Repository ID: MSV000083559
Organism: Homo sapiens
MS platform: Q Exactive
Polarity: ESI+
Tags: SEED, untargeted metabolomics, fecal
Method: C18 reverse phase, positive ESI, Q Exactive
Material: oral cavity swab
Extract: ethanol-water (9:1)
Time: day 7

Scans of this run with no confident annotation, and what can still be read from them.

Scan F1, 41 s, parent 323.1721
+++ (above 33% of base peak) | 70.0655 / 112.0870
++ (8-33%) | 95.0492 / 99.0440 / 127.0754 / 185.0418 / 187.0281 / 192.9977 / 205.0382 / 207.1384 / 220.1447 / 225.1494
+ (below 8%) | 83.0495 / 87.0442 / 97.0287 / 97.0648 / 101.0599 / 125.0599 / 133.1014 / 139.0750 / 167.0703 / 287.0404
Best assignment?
Best ion formula, uncertain: C15H23N4O4+. The call may need more than this one scan. Confidence 0.59.
Peak formulas, by exact mass: m/z 70.0655 C4H8N+ | m/z 87.0442 C4H7O2+ | m/z 95.0492 C6H7O+ | m/z 97.0287 C5H5O2+ | m/z 97.0648 C6H9O+ | m/z 99.0440 C5H7O2+ | m/z 101.0599 C5H9O2+ | m/z 112.0870 C5H10N3+ | m/z 127.0754 C7H11O2+ | m/z 139.0750 C8H11O2+ | m/z 167.0703 C9H11O3+ | m/z 207.1384 C13H19O2+ | m/z 220.1447 C12H18N3O+ | m/z 225.1494 C13H21O3+ loss of C2H2N4O

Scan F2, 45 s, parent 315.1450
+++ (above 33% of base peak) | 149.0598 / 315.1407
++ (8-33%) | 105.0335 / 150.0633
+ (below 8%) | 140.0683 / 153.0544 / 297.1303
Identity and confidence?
Tentative formulas, best first: C15H23O7+ 0.19.

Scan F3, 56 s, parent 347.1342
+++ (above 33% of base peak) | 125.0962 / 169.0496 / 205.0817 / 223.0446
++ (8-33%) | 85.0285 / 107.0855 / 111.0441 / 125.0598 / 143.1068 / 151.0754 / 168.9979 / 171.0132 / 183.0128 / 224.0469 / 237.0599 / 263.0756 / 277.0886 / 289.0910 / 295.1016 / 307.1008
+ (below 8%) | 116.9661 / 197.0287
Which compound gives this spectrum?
Best ion formula, uncertain: C15H23O9+. Confidence 0.60.
Peak formulas, by exact mass: m/z 85.0285 C4H5O2+ | m/z 107.0855 C8H11+ | m/z 111.0441 C6H7O2+ | m/z 125.0598 C7H9O2+ | m/z 143.1068 C8H15O2+ | m/z 151.0754 C9H11O2+ | m/z 168.9979 C3H5O8+ | m/z 169.0496 C8H9O4+ | m/z 171.0132 C3H7O8+ | m/z 183.0128 C4H7O8+ | m/z 197.0287 C5H9O8+ | m/z 223.0446 C7H11O8+ | m/z 237.0599 C8H13O8+ | m/z 263.0756 C10H15O8+ loss of C5H8O | m/z 289.0910 C12H17O8+ loss of C3H6O | m/z 295.1016 C11H19O9+ loss of C4H4

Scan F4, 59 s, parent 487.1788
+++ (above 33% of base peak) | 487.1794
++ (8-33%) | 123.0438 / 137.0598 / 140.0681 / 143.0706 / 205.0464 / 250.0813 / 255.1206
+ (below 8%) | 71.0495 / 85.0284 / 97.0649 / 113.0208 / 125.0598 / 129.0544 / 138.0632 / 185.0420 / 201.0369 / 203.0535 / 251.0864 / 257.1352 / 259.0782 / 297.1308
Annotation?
Low-mass fragments fit 143.0706 C7H11O3+, 125.0598 C7H9O2+, 97.0649 C6H9O+, 85.0284 C4H5O2+, 71.0495 C4H7O+.

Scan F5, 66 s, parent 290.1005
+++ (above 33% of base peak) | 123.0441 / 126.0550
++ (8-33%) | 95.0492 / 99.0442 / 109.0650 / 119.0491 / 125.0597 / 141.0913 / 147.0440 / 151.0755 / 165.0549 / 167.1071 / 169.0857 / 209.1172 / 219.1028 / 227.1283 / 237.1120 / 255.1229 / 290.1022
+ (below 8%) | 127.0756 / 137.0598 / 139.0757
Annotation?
Best ion formula, uncertain: C13H17NNaO5+. This ion alone may not settle the call. Confidence 0.66.
Peak formulas, by exact mass: m/z 95.0492 C6H7O+ | m/z 99.0442 C5H7O2+ | m/z 109.0650 C7H9O+ | m/z 119.0491 C8H7O+ | m/z 123.0441 C7H7O2+ | m/z 125.0597 C7H9O2+ | m/z 126.0550 C6H8NO2+ | m/z 127.0756 C7H11O2+ | m/z 137.0598 C8H9O2+ | m/z 139.0757 C8H11O2+ | m/z 141.0913 C8H13O2+ | m/z 147.0440 C9H7O2+ | m/z 151.0755 C9H11O2+ | m/z 165.0549 C9H9O3+ | m/z 167.1071 C10H15O2+ | m/z 169.0857 C9H13O3+ | m/z 209.1172 C12H17O3+ loss of CNNaO2 | m/z 219.1028 C13H15O3+ loss of H2NNaO2 | m/z 237.1120 C13H17O4+ loss of NNaO | m/z 290.1022 C13H17NNaO5+ (precursor)

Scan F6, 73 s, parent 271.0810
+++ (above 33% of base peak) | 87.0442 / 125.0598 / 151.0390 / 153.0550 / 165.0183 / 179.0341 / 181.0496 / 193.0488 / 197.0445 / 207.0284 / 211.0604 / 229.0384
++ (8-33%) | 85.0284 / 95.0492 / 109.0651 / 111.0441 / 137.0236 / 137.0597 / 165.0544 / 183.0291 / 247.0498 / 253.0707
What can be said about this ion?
Precursor loses H2O to 253.0707, C2H4O2 to 211.0604, C6H8O6 to 95.0492. Low-mass fragments fit 153.0550 C8H9O3+, 125.0598 C7H9O2+, 109.0651 C7H9O+, 95.0492 C6H7O+, 87.0442 C4H7O2+, 85.0284 C4H5O2+.

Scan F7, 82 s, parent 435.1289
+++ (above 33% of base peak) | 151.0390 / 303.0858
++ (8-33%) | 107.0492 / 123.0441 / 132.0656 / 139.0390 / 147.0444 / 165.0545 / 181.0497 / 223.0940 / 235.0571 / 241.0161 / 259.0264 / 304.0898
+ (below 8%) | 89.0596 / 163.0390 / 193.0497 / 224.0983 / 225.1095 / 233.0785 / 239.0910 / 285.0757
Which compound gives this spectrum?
Ion C21H23O10+, likely [M+H]+ of C21H22O10; structure open. Confidence 0.82.
Peak formulas, by exact mass: m/z 107.0492 C7H7O+ | m/z 123.0441 C7H7O2+ | m/z 139.0390 C7H7O3+ | m/z 147.0444 C9H7O2+ | m/z 151.0390 C8H7O3+ | m/z 163.0390 C9H7O3+ | m/z 165.0545 C9H9O3+ | m/z 181.0497 C9H9O4+ | m/z 193.0497 C10H9O4+ | m/z 239.0910 C12H15O5+ | m/z 303.0858 C16H15O6+
Possible structures for C21H22O10 [M+H]+ (probability): OCC1OC2(Cc3c(cc(O)c4c3OC(c3ccc(O)c(O)c3)C(O)C4)O2)C(O)C1O (0.10) | Oc1ccc(C2Oc3c(c(O)cc4c3CC3(OCC(O)C(O)C3O)O4)CC2O)cc1O (0.08) | none of these (0.82)

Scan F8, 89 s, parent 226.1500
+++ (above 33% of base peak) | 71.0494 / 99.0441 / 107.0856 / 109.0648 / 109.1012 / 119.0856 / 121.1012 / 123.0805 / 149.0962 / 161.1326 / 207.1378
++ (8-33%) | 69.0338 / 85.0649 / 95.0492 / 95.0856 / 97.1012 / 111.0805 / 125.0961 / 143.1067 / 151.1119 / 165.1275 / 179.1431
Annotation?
Unknown.

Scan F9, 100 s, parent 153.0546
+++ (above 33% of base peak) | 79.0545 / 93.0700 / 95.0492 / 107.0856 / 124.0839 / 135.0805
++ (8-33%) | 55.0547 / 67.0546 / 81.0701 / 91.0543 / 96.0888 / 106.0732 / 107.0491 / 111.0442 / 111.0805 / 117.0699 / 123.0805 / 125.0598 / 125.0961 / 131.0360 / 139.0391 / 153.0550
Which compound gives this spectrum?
Composition C8H9O3+; not identified further. May be an in-source fragment. Confidence 0.98.
Peak formulas, by exact mass: m/z 55.0547 C4H7+ loss of C4H2O3 | m/z 67.0546 C5H7+ loss of C3H2O3 | m/z 79.0545 C6H7+ loss of C2H2O3 | m/z 81.0701 C6H9+ loss of C2O3 | m/z 91.0543 C7H7+ loss of CH2O3 | m/z 95.0492 C6H7O+ loss of C2H2O2 | m/z 107.0491 C7H7O+ loss of CH2O2 | m/z 111.0442 C6H7O2+ loss of C2H2O | m/z 125.0598 C7H9O2+ loss of CO | m/z 139.0391 C7H7O3+ loss of CH2 | m/z 153.0550 C8H9O3+ (precursor)

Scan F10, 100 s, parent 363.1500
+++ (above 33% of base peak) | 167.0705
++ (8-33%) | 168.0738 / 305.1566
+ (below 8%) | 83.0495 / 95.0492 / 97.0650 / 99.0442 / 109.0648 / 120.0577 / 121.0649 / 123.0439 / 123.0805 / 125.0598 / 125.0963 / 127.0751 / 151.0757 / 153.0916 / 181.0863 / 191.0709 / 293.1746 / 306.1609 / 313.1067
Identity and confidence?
Tentative formulas, best first: C15H28N2O4PS+ 0.24.

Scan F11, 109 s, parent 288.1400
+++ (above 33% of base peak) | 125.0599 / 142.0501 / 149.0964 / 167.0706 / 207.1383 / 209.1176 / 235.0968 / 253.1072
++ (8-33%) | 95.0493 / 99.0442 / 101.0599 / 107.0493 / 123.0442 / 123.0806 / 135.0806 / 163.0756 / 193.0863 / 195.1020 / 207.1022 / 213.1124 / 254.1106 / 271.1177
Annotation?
Low-mass fragments fit 149.0964 C10H13O+, 107.0493 C7H7O+, 101.0599 C5H9O2+, 95.0493 C6H7O+.

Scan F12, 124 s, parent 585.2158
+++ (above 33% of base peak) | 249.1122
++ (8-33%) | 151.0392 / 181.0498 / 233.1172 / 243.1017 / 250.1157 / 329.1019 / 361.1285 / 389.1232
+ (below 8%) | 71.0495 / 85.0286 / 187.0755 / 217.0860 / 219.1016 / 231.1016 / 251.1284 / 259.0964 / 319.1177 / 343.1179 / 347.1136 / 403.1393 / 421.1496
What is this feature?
Low-mass fragments fit 85.0286 C4H5O2+. Tentative formulas, best first: C22H37N2O16+ 0.31.

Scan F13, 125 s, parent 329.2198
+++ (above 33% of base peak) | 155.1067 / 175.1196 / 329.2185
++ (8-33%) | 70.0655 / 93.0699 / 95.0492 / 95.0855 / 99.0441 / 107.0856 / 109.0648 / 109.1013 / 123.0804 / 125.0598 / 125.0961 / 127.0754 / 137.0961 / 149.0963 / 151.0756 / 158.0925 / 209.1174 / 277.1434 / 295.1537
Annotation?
Ion C15H29N4O4+, likely [M+H]+ of C15H28N4O4; structure open. Likely class: Carboxylic acids and derivatives. This scan alone may not settle the call. Confidence 0.85.
Peak formulas, by exact mass: m/z 70.0655 C4H8N+ | m/z 93.0699 C7H9+ | m/z 95.0492 C6H7O+ | m/z 95.0855 C7H11+ | m/z 99.0441 C5H7O2+ | m/z 107.0856 C8H11+ | m/z 109.0648 C7H9O+ | m/z 109.1013 C8H13+ | m/z 125.0598 C7H9O2+ | m/z 127.0754 C7H11O2+ | m/z 137.0961 C9H13O+ | m/z 149.0963 C10H13O+ | m/z 151.0756 C9H11O2+ | m/z 155.1067 C9H15O2+ | m/z 158.0925 C6H12N3O2+ | m/z 175.1196 C6H15N4O2+ | m/z 209.1174 C12H17O3+ | m/z 329.2185 C15H29N4O4+ (precursor)

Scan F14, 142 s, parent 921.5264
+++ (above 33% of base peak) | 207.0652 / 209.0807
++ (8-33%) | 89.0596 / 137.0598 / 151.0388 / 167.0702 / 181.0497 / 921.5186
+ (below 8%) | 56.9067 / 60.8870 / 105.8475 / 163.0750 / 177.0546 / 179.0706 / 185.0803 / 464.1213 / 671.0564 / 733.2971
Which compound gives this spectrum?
[M+Na]+ of C40H82O21, probably OCCOCCOCCOCCOCCOCCOCCOCCOCCOCCOCCOCCOCCOCCOCCOCCOCCOCCOCCOCCO. This ion alone may not settle the call. Confidence 0.72.
Peak formulas, by exact mass: m/z 89.0596 C4H9O2+ (*CCOCCO) | m/z 137.0598 C8H9O2+ | m/z 151.0388 C8H7O3+ | m/z 163.0750 C10H11O2+ | m/z 167.0702 C9H11O3+ | m/z 177.0546 C10H9O3+ | m/z 179.0706 C10H11O3+ | m/z 181.0497 C9H9O4+ | m/z 185.0803 C9H13O4+ | m/z 207.0652 C11H11O4+ | m/z 209.0807 C11H13O4+ | m/z 921.5186 C40H82NaO21+ (precursor)

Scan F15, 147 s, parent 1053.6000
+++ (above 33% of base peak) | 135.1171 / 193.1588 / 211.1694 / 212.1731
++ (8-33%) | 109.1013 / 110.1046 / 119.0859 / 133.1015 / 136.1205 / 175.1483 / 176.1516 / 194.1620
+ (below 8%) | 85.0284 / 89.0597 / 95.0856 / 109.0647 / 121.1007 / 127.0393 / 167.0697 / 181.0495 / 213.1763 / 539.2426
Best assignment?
[M+Na]+ of C46H94O24; best candidate, uncertain: OCCOCCOCCOCCOCCOCCOCCOCCOCCOCCOCCOCCOCCOCCOCCOCCOCCOCCOCCOCCOCCOCCOCCO. This ion alone may not settle the call. Confidence 0.59.
Peak formulas, by exact mass: m/z 85.0284 C4H5O2+ | m/z 95.0856 C7H11+ | m/z 109.1013 C8H13+ | m/z 119.0859 C9H11+ | m/z 121.1007 C9H13+ | m/z 133.1015 C10H13+ | m/z 135.1171 C10H15+ | m/z 175.1483 C13H19+ | m/z 181.0495 C9H9O4+ | m/z 193.1588 C13H21O+ | m/z 211.1694 C13H23O2+

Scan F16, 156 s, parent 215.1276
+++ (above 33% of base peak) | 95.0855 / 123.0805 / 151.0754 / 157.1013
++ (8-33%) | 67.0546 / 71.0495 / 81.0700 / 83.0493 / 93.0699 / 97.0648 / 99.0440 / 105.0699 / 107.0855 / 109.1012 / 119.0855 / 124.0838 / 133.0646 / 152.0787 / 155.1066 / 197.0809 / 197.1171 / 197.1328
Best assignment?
Ion C11H19O4+, likely [M+H]+ of C11H18O4; structure open. Confidence 0.89.
Peak formulas, by exact mass: m/z 67.0546 C5H7+ | m/z 71.0495 C4H7O+ | m/z 81.0700 C6H9+ | m/z 83.0493 C5H7O+ | m/z 93.0699 C7H9+ | m/z 95.0855 C7H11+ | m/z 97.0648 C6H9O+ | m/z 99.0440 C5H7O2+ | m/z 105.0699 C8H9+ | m/z 107.0855 C8H11+ | m/z 109.1012 C8H13+ | m/z 119.0855 C9H11+ loss of C2H8O4 | m/z 133.0646 C9H9O+ loss of C2H10O3 | m/z 151.0754 C9H11O2+ loss of C2H8O2 | m/z 155.1066 C9H15O2+ loss of C2H4O2 | m/z 197.1171 C11H17O3+ loss of H2O

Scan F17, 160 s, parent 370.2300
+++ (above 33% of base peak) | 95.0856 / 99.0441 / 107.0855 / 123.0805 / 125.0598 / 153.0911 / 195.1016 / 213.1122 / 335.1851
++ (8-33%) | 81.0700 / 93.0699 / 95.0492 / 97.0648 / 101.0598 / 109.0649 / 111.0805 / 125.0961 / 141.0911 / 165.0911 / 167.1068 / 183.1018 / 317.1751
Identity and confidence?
Low-mass fragments fit 141.0911 C8H13O2+, 125.0598 C7H9O2+, 111.0805 C7H11O+, 109.0649 C7H9O+, 107.0855 C8H11+, 101.0598 C5H9O2+, 99.0441 C5H7O2+, 97.0648 C6H9O+, 95.0856 C7H11+, 95.0492 C6H7O+, 93.0699 C7H9+, 81.0700 C6H9+.

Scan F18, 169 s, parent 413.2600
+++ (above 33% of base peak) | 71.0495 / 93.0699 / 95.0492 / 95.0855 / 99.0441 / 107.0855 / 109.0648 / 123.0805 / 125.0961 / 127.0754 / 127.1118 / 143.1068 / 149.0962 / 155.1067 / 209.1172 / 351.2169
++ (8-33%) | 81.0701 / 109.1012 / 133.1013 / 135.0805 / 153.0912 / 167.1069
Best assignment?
Low-mass fragments fit 149.0962 C10H13O+, 143.1068 C8H15O2+, 133.1013 C10H13+, 127.1118 C8H15O+, 127.0754 C7H11O2+, 109.1012 C8H13+, 109.0648 C7H9O+, 107.0855 C8H11+, 99.0441 C5H7O2+, 95.0855 C7H11+, 95.0492 C6H7O+, 93.0699 C7H9+, 81.0701 C6H9+, 71.0495 C4H7O+.

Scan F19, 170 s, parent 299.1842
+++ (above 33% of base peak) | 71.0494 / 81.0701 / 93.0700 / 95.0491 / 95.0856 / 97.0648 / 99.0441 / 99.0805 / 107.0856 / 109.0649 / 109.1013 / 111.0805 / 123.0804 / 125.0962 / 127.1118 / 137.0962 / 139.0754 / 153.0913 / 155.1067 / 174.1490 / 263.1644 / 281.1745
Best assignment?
Ion C16H27O5+, likely [M+H]+ of C16H26O5; structure open. Confidence 0.78.
Peak formulas, by exact mass: m/z 71.0494 C4H7O+ | m/z 81.0701 C6H9+ | m/z 93.0700 C7H9+ | m/z 95.0491 C6H7O+ | m/z 95.0856 C7H11+ | m/z 97.0648 C6H9O+ | m/z 99.0441 C5H7O2+ | m/z 99.0805 C6H11O+ | m/z 107.0856 C8H11+ | m/z 109.0649 C7H9O+ | m/z 109.1013 C8H13+ | m/z 111.0805 C7H11O+ | m/z 127.1118 C8H15O+ | m/z 137.0962 C9H13O+ | m/z 139.0754 C8H11O2+ | m/z 153.0913 C9H13O2+ | m/z 155.1067 C9H15O2+ | m/z 263.1644 C16H23O3+ loss of 2 H2O | m/z 281.1745 C16H25O4+ loss of H2O

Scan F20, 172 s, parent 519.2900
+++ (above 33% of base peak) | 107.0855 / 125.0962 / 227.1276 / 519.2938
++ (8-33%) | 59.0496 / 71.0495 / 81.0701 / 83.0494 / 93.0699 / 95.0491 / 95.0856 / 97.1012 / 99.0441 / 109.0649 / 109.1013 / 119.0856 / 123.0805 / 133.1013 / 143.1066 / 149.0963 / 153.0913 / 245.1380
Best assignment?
Low-mass fragments fit 149.0963 C10H13O+, 133.1013 C10H13+, 119.0856 C9H11+, 109.1013 C8H13+, 109.0649 C7H9O+, 107.0855 C8H11+, 99.0441 C5H7O2+, 97.1012 C7H13+, 95.0856 C7H11+, 95.0491 C6H7O+, 93.0699 C7H9+, 83.0494 C5H7O+, 81.0701 C6H9+, 71.0495 C4H7O+, 59.0496 C3H7O+. Tentative formulas, best first: C24H43N2O10+ 0.16.

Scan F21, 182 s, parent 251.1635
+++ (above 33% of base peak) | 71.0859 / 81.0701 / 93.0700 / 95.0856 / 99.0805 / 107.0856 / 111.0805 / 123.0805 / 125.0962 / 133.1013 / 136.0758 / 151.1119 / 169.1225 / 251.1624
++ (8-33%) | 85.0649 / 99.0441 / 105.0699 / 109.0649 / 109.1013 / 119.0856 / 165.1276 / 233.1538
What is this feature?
Precursor loses H2O to 233.1538. Tentative formulas, best first: C15H23O3+ 0.88. Assuming C15H23O3+: peaks explained: 233.1538 C15H21O2+, 169.1225 C10H17O2+, 165.1276 C11H17O+, 151.1119 C10H15O+, 133.1013 C10H13+, 119.0856 C9H11+, 111.0805 C7H11O+, 109.1013 C8H13+, 109.0649 C7H9O+, 107.0856 C8H11+, 105.0699 C8H9+, 99.0805 C6H11O+, 99.0441 C5H7O2+, 95.0856 C7H11+, 93.0700 C7H9+, 85.0649 C5H9O+, 81.0701 C6H9+, 71.0859 C5H11+.

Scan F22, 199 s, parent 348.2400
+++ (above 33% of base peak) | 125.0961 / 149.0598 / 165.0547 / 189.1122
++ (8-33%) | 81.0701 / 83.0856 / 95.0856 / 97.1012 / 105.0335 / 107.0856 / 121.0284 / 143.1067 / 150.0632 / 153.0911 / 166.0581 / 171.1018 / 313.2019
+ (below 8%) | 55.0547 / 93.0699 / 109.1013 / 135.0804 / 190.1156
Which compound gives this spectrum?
Ion C17H34NO6+, likely [M+NH4]+ of C17H30O6; structure open. Confidence 0.87.
Peak formulas, by exact mass: m/z 55.0547 C4H7+ | m/z 81.0701 C6H9+ | m/z 83.0856 C6H11+ | m/z 93.0699 C7H9+ | m/z 95.0856 C7H11+ | m/z 97.1012 C7H13+ | m/z 105.0335 C7H5O+ | m/z 107.0856 C8H11+ | m/z 109.1013 C8H13+ | m/z 121.0284 C7H5O2+ | m/z 143.1067 C8H15O2+ | m/z 149.0598 C9H9O2+ | m/z 153.0911 C9H13O2+ | m/z 165.0547 C9H9O3+ | m/z 171.1018 C9H15O3+ | m/z 189.1122 C9H17O4+ | m/z 313.2019 C17H29O5+ loss of H2O + NH3
